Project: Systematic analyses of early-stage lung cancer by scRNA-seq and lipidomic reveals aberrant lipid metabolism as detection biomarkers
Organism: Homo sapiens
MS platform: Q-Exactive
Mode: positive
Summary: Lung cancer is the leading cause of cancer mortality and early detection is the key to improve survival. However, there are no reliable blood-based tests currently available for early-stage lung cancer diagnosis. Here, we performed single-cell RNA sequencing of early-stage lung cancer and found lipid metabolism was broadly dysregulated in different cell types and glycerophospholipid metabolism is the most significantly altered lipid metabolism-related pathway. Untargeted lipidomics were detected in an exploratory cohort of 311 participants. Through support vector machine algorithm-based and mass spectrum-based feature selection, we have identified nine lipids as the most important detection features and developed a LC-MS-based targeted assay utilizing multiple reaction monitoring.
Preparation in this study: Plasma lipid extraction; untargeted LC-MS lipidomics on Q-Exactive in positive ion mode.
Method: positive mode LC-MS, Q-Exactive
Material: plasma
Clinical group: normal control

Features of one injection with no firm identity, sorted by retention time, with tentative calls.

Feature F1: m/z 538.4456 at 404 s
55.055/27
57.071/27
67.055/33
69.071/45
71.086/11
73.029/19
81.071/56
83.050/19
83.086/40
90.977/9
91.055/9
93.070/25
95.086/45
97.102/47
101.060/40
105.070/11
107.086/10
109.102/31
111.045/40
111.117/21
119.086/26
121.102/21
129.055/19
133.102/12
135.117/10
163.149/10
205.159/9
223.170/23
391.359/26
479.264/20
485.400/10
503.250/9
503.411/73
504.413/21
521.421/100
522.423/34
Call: Best ion formula, uncertain: C32H60NO5+.
Peak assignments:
  55.055 = C4H7+
  57.071 = C4H9+
  67.055 = C5H7+
  69.071 = C5H9+
  71.086 = C5H11+
  73.029 = C3H5O2+
  81.071 = C6H9+
  83.050 = C5H7O+
  83.086 = C6H11+
  91.055 = C7H7+
  93.070 = C7H9+
  95.086 = C7H11+
  97.102 = C7H13+
  101.060 = C5H9O2+
  105.070 = C8H9+
  107.086 = C8H11+
  109.102 = C8H13+
  111.045 = C6H7O2+
  111.117 = C8H15+
  119.086 = C9H11+
  121.102 = C9H13+
  129.055 = C6H9O3+
  133.102 = C10H13+
  135.117 = C10H15+
  163.149 = C12H19+
  205.159 = C14H21O+
  223.170 = C14H23O2+
  391.359 = C26H47O2+
  485.400 = C32H53O3+
  503.411 = C32H55O4+
  521.421 = C32H57O5+

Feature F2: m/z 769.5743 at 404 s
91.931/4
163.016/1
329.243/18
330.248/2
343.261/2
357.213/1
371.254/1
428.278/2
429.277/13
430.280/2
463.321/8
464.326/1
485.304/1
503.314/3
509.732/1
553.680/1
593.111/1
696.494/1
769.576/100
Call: Best ion formula, uncertain: C42H83NaO8P+. Another ion of the same compound would help confirm this.
Peak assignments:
  485.304 = C24H47NaO6P+
  769.576 = C42H83NaO8P+ precursor

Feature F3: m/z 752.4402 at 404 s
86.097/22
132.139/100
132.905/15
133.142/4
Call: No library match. Formula: undetermined. By mass alone: 132.139 C7H18NO+, 86.097 C5H12N+.

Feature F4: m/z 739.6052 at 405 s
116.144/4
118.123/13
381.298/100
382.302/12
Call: The ion is C42H84NaO8+. A better scan would help confirm this.
Peak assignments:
  381.298 = C21H42NaO4+

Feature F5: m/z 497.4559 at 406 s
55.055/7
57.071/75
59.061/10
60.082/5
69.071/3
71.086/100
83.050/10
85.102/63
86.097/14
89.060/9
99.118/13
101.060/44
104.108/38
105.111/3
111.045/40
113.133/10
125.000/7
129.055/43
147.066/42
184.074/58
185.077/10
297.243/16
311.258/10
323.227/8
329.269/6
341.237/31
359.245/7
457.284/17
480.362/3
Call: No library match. Formula: undetermined. By mass alone: 113.133 C8H17+, 104.108 C5H14NO+, 99.118 C7H15+, 89.060 C4H9O2+, 86.097 C5H12N+, 85.102 C6H13+, 71.086 C5H11+, 60.082 C3H10N+, 59.061 C2H7N2+, 57.071 C4H9+, 55.055 C4H7+.

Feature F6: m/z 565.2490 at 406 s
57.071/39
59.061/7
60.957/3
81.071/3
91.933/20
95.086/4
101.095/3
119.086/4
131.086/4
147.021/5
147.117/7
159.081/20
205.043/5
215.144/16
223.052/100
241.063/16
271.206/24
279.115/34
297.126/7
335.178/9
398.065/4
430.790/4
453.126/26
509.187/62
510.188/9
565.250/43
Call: Best ion formula, uncertain: C29H43O7P2+.
Peak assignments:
  57.071 = C4H9+
  147.021 = C5H8O3P+
  147.117 = C11H15+
  159.081 = C11H11O+
  215.144 = C15H19O+
  241.063 = C11H14O4P+
  271.206 = C19H27O+
  297.126 = C15H22O4P+
  453.126 = C21H27O7P2+
  509.187 = C25H35O7P2+
  565.250 = C29H43O7P2+ precursor

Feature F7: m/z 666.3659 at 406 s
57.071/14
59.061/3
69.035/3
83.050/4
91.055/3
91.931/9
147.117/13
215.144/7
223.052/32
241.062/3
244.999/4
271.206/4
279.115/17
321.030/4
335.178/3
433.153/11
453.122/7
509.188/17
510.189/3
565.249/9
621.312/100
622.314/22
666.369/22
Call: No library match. Formula: undetermined. Mass differences fit C2H7N to 621.312. By mass alone: 57.071 C4H9+.

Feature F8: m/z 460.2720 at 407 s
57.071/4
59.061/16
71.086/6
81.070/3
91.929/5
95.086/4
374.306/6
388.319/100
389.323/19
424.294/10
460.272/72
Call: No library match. Formula: undetermined. By mass alone: 71.086 C5H11+, 59.061 C2H7N2+.
